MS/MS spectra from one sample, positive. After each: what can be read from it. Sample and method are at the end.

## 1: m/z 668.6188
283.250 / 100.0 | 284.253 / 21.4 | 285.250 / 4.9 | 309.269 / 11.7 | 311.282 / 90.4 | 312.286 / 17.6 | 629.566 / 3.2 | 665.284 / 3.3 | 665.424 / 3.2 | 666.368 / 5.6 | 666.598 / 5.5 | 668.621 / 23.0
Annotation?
Formula candidates: C41H82NO5+ (44% of fragment height). Observed at 9.1 min.

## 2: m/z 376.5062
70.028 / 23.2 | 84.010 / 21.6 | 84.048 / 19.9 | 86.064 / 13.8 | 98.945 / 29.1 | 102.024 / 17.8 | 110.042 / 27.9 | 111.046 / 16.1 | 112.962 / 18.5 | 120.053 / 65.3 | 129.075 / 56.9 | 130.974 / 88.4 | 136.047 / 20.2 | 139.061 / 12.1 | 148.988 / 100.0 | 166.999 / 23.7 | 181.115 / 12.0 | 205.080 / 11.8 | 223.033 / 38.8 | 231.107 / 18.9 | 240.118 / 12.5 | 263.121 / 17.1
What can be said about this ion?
Small ions: 139.061 C5H7N4O+, 70.028 C3H4NO+. Observed at 9.9 min.

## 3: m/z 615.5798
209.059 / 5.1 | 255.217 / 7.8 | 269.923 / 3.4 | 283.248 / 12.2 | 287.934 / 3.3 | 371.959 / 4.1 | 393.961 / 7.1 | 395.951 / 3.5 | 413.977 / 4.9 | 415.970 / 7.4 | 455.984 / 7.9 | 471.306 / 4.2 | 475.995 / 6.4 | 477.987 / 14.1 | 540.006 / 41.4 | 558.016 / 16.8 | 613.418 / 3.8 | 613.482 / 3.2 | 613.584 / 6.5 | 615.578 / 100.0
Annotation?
Best ion formula, uncertain: C38H76N2NaO2+. This scan alone may not settle the call. Observed at 8.8 min.

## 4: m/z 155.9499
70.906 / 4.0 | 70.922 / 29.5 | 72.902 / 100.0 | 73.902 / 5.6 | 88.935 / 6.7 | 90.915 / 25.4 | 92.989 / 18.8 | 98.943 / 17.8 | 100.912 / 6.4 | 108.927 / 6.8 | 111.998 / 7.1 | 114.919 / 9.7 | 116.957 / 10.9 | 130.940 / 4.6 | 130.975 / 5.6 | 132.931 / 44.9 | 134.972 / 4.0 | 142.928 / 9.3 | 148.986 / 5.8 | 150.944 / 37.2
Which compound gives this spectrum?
Likely inorganic or metal-containing ion. Observed at 9.8 min.

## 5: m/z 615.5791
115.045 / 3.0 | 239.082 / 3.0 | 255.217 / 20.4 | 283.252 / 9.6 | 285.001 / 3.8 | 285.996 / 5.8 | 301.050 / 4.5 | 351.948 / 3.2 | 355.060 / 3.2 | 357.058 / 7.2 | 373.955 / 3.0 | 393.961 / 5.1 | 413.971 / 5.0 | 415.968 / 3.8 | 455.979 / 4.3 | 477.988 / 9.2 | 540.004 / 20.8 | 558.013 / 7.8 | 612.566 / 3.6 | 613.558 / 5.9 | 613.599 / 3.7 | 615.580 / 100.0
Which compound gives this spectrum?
Likely inorganic or metal-containing ion. This scan alone may not settle the call. Observed at 9.3 min.

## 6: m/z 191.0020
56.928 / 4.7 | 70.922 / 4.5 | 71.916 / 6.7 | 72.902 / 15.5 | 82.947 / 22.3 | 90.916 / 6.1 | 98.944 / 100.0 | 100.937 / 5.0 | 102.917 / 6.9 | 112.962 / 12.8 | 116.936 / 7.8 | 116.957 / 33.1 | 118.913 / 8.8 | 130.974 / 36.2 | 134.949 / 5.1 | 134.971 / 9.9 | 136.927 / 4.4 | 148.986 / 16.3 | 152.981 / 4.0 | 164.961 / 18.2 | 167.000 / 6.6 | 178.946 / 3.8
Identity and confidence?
Likely inorganic or metal-containing ion. Observed at 9.8 min.

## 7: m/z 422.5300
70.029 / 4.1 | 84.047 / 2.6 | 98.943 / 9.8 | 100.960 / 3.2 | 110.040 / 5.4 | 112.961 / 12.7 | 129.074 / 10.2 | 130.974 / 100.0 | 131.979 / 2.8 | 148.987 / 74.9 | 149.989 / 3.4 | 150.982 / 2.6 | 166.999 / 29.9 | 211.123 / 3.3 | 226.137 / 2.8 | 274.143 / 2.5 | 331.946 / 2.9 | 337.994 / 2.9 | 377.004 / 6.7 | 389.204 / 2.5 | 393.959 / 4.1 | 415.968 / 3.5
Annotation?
Likely inorganic or metal-containing ion. Observed at 10.0 min.

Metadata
Source given for the study: Skin microbe isolates
MS platform: impact HD
Setting: human skin isolate
Medium: TSB
Extract: SPE HLB, 100% MeOH elution
Material: culture extract of skin isolate
Project: Human Skin Microbiome Isolates
Keywords: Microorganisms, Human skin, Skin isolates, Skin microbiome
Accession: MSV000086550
